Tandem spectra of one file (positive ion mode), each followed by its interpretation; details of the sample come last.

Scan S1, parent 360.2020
60.0809,0.02 (C3H10N+)
85.0286,0.04 (C4H5O2+)
86.0964,0.01 (C5H12N+)
135.0805,0.02 (C9H11O+)
145.0497,0.03 (C6H9O4+)
163.0755,0.04 (C10H11O2+)
181.0286,0.02
181.0862,0.03 (C10H13O3+)
185.0711,0.04
199.0392,0.01
199.0967,0.02 (C10H15O4+)
213.1235,0.02
217.1337,0.02
245.1286,0.02
265.1073,0.03 (C14H17O5+ (loss of C3H13NO2))
275.0707,0.02
283.1180,0.04 (C14H19O6+ (loss of C3H11NO))
293.0812,0.01
316.2121,0.04 (C16H30NO5+ (loss of CO2))
319.0612,0.01
331.9755,0.01
360.2021,1.00 (C17H30NO7+ (precursor))
Result: C17H30NO7+; most likely C17H29NO7 as [M+H]+. No structure assigned. Likely class: Fatty Acyls. A better scan would help confirm this. Confidence 0.86. CE 20.

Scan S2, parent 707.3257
72.0810,0.39 (C4H10N+)
84.0810,0.13 (C5H10N+)
86.0602,0.62 (C4H8NO+)
86.0967,0.41 (C5H12N+)
87.0556,0.15 (C3H7N2O+)
110.0238,0.10 (C5H4NO2+)
129.1025,0.25 (C6H13N2O+)
143.0817,0.33 (C6H11N2O2+)
156.0293,0.19 (C6H6NO4+)
171.0766,1.00 (C7H11N2O3+)
172.0801,0.06
173.0560,0.19 (C6H9N2O4+)
188.1033,0.11 (C7H14N3O3+)
190.0825,0.15 (C6H12N3O4+)
242.1138,0.30 (C10H16N3O4+)
242.1500,0.12 (C11H20N3O3+)
270.1453,0.09 (C12H20N3O4+)
300.1192,0.13 (C12H18N3O6+)
356.1570,0.07 (C14H22N5O6+)
370.2097,0.06 (C16H28N5O5+)
414.1632,0.09 (C16H24N5O8+)
431.1897,0.08 (C16H27N6O8+)
Result: Ion formula probably C32H47N6O12+. Confidence 0.56. CE 40.

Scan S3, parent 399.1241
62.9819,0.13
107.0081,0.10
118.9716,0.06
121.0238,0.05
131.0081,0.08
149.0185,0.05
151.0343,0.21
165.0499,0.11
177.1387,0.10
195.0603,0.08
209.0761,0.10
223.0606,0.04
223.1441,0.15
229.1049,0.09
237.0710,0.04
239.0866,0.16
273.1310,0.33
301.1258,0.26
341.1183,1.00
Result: Ion formula probably C17H23N2O7S+. This ion alone may not settle the call. CE 60.

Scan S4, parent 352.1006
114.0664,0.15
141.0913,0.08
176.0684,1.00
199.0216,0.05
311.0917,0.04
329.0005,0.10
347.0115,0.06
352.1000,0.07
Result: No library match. Formula: undetermined. Mass differences fit C6H8O6 to 176.0684. Small ions: 141.0913 C8H13O2+, 114.0664 C4H8N3O+. CE 20.

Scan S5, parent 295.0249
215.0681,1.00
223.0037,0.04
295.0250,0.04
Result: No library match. Ranked ion formulas (unconfirmed): C6H16O9PS+, score 0.46; C8H16KO7S+, score 0.13. Mass differences fit SO3 to 215.0681. CE 25.

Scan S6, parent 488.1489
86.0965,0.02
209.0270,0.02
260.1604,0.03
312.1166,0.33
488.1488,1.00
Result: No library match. Ranked ion formulas (unconfirmed): C23H26N3O7S+, score 0.53. The first would be C23H25N3O7S as [M+H]+. Assuming C23H26N3O7S+: peaks explained: 312.1166 C17H18N3OS+, 209.0270 C10H9O3S+, 86.0965 C5H12N+. Mass differences fit C6H8O6 to 312.1166. CE 20.

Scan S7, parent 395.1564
61.0283,0.16 (C2H5O2+)
120.0806,0.05 (C8H10N+)
134.0964,0.20 (C9H12N+)
147.0917,1.00 (C9H11N2+)
159.0916,0.76 (C10H11N2+)
161.1074,0.04 (C10H13N2+)
173.0709,0.28 (C10H9N2O+)
173.1073,0.89 (C11H13N2+)
175.0865,0.25 (C10H11N2O+)
185.1074,0.24 (C12H13N2+)
186.1152,0.13 (C12H14N2+•)
189.1021,0.11 (C11H13N2O+)
197.1072,0.06 (C13H13N2+)
199.1229,0.07 (C13H15N2+)
203.1179,0.06 (C12H15N2O+)
217.0971,0.05 (C12H13N2O2+)
219.0764,0.12 (C11H11N2O3+)
245.1285,0.07 (C14H17N2O2+)
263.1388,0.07 (C14H19N2O3+)
Result: Tentatively Cc1cc2c(cc1C)N(CC(O)C(O)C(O)C=O)C(=O)C(C(=O)NC(N)=O)N2 or a related isomer (C17H22N4O7, [M+H]+). Confidence 0.50. CE 50.

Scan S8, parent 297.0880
84.0806,0.04 (C5H10N+)
95.0853,0.06 (C7H11+)
99.0550,0.05 (C4H7N2O+)
108.0442,0.04 (C6H6NO+)
134.0598,0.07 (C8H8NO+)
138.0523,0.06 (C5H9NNaO2+)
140.1068,0.05 (C8H14NO+)
151.0753,0.05 (C9H11O2+)
198.0220,0.07 (C8H8NO3S+ (loss of C3H10NNaO))
200.0351,1.00 (C6H11NNaO3S+ (loss of C5H7NO))
210.0872,0.06
254.0406,0.06
269.0928,0.04 (C10H18N2NaO3S+ (loss of CO))
297.0879,0.83 (C11H18N2NaO4S+ (precursor))
Result: C11H18N2NaO4S+; most likely C11H18N2O4S as [M+Na]+. No structure assigned. Likely class: Carboxylic acids and derivatives. Confidence 0.89. CE 30.
Possible structures for C11H18N2O4S [M+Na]+ (probability): CSCCC(NC=O)C(=O)N1CCCC1C(=O)O (in silico), p=0.22; something else, p=0.78

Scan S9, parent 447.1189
254.0600,1.00 (C10H12N3O3S+)
401.1126,0.11 (C15H21N4O7S+ (loss of CH2O2))
419.1236,0.17 (C15H23N4O8S+ (loss of CO))
430.0925,0.38 (C16H20N3O9S+ (loss of NH3))
447.1159,0.23 (C16H23N4O9S+ (precursor))
Result: C16H23N4O9S+; most likely C16H19N3O9S as [M+NH4]+. No structure assigned. Confidence 0.75. CE 10.
Possible structures for C16H19N3O9S [M+NH4]+ (probability): Cc1cc(N(C2OC(C(=O)O)C(O)C(O)C2O)S(=O)(=O)c2ccc(N)cc2)no1, p=0.39; Cc1cc(NS(=O)(=O)c2ccc(NC3OC(C(=O)O)C(O)C(O)C3O)cc2)no1 (in silico), p=0.04; something else, p=0.57

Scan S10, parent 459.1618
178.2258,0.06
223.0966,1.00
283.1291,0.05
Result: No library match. Ranked ion formulas (unconfirmed): C19H27N2O11+, score 0.75. The first would be C19H26N2O11 as [M+H]+. Assuming C19H27N2O11+: main product ions: 283.1291 C13H19N2O5+, 223.0966 C12H15O4+. CE 10.

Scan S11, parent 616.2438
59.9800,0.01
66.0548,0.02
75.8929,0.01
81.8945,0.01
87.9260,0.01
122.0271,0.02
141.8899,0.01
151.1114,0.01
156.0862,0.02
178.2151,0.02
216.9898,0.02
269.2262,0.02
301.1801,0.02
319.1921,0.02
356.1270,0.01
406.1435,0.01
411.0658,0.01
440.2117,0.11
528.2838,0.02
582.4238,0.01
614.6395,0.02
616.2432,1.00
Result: The ion is C28H42NO12S+. A better scan would help confirm this. CE 10.

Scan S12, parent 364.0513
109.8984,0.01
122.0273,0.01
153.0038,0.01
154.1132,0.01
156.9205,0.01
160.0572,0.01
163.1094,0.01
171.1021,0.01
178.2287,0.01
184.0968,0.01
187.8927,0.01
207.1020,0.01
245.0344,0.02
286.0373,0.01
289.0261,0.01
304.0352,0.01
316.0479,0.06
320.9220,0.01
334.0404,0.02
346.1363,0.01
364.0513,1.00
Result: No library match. Formula: undetermined. Mass differences fit CH2O to 334.0404, CH4S to 316.0479. CE 15.

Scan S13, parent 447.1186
254.0598,1.00 (C10H12N3O3S+)
401.1124,0.08 (C15H21N4O7S+ (loss of CH2O2))
419.1230,0.17 (C15H23N4O8S+ (loss of CO))
430.0929,0.05 (C16H20N3O9S+ (loss of NH3))
447.1134,0.05 (C16H23N4O9S+ (precursor))
Result: Tentatively Cc1cc(N(C2OC(C(=O)O)C(O)C(O)C2O)S(=O)(=O)c2ccc(N)cc2)no1 or a related isomer (C16H19N3O9S, [M+NH4]+). Confidence 0.50. CE 15.
Possible structures for C16H19N3O9S [M+NH4]+ (probability): Cc1cc(N(C2OC(C(=O)O)C(O)C(O)C2O)S(=O)(=O)c2ccc(N)cc2)no1, p=0.39; Cc1cc(NS(=O)(=O)c2ccc(NC3OC(C(=O)O)C(O)C(O)C3O)cc2)no1 (in silico), p=0.04; something else, p=0.57

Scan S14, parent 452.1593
259.0999,0.26 (C12H19O4S+)
276.1263,1.00 (C12H22NO4S+)
372.0761,0.11 (C15H18NO8S+ (loss of C3H12O2))
452.1581,0.82 (C18H30NO10S+ (precursor))
Result: Ion formula probably C18H30NO10S+. Confidence 0.51. CE 15.

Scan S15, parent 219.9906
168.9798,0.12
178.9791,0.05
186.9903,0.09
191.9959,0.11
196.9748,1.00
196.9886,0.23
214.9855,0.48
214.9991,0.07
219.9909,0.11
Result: Likely inorganic or metal-containing ion. Confidence 0.80. CE 20.

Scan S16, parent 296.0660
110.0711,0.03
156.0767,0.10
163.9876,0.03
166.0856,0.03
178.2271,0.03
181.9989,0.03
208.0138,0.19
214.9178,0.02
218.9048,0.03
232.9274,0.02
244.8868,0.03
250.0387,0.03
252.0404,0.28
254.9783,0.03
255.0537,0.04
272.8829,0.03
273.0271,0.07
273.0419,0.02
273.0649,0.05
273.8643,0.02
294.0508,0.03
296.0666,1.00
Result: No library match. Formula: undetermined. Small ions: 156.0767 C6H10N3O2+, 110.0711 C5H8N3+. CE 20.

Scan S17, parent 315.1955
114.0665,0.14
129.0661,0.02
130.0655,0.02
151.0754,0.03 (C9H11O2+)
186.1125,0.02
187.0758,0.02 (C12H11O2+)
187.1120,0.46 (C13H15O+)
227.1430,0.04 (C16H19O+ (loss of C4H8O2))
230.0252,0.03
251.1794,0.02 (C19H23+ (loss of CH2O2 + H2O))
251.8992,0.04
252.0186,0.06
252.0653,0.05
269.1530,0.03
269.1902,0.18 (C19H25O+ (loss of CH2O2))
270.0296,0.03
270.0765,0.10
273.0648,0.03
287.2009,0.03 (C19H27O2+ (loss of CO))
297.1848,0.04 (C20H25O2+ (loss of H2O))
309.9003,0.02
315.1960,1.00 (C20H27O3+ (precursor))
Result: Tentatively CC(C)c1ccc2c(c1)C(=O)CC1C(C)(C(=O)O)CCCC21C or a related isomer (C20H26O3, [M+H]+). Confidence 0.57. CE 20.
Possible structures for C20H26O3 [M+H]+ (probability): CC(C)c1ccc2c(c1)C(=O)CC1C(C)(C(=O)O)CCCC21C, p=0.40; CC(C)c1ccc2c(c1)C(=O)CC1C(C)(OC=O)CCCC21C, p=0.08; something else, p=0.52

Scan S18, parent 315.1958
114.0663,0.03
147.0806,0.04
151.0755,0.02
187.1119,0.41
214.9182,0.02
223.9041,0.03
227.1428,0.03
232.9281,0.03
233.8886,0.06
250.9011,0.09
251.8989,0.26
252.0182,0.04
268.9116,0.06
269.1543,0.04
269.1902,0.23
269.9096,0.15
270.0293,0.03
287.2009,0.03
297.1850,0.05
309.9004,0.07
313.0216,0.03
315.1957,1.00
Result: Tentatively CC(C)c1ccc2c(c1)C(=O)CC1C(C)(C(=O)O)CCCC21C or a related isomer (C20H26O3, [M+H]+). CE 20.

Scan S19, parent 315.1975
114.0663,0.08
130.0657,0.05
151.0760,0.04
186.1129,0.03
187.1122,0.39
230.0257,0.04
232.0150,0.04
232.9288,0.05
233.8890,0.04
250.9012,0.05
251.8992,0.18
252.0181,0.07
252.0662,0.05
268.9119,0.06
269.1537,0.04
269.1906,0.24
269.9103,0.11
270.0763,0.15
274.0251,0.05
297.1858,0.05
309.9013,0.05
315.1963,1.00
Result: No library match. Formula: undetermined. Small ions: 151.0760 C9H11O2+, 114.0663 C4H8N3O+. CE 20.

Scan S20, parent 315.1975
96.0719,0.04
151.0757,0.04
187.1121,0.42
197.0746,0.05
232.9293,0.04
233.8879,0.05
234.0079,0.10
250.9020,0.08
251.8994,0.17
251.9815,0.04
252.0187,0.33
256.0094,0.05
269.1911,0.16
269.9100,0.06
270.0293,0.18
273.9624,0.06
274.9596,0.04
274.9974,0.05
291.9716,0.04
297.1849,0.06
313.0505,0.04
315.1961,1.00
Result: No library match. Formula: undetermined. Mass differences fit CH2O2 to 269.1911. Small ions: 151.0757 C9H11O2+. CE 20.

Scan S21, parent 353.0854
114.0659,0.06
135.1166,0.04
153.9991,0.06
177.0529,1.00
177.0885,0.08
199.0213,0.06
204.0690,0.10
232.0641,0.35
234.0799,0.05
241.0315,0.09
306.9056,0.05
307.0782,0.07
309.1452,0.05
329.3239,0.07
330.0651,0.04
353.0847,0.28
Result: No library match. Formula: undetermined. Mass differences fit C6H8O6 to 177.0529. Small ions: 114.0659 C4H8N3O+. CE 20.

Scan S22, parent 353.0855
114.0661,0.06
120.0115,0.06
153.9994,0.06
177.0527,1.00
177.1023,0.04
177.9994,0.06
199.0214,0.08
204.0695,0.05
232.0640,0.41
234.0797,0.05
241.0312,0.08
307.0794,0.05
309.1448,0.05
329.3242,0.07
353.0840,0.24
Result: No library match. Formula: undetermined. Mass differences fit C6H8O6 to 177.0527. Small ions: 114.0661 C4H8N3O+. CE 20.

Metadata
Source given for the study: Homo sapiens
Project: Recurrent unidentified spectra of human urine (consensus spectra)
